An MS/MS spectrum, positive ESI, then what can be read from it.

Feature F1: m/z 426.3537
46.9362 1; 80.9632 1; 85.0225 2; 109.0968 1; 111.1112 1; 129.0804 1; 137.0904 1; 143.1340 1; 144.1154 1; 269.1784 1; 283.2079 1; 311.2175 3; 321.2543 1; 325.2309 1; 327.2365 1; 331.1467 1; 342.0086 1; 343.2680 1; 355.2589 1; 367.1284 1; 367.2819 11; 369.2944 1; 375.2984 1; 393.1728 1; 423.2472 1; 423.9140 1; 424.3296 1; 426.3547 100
Ion formula probably C25H48NO4+. RT 580 s.

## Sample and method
Organism: Homo sapiens
Mass spectrometer: micrOTOF-Q II
Study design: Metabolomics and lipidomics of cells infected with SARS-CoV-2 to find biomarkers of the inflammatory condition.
Sample: method: HPLC-MS, micrOTOF-Q II
Study: Study on the metabolomics and lipidomics approach of cells infected by SARS-CoV-2 virus (Brazil)
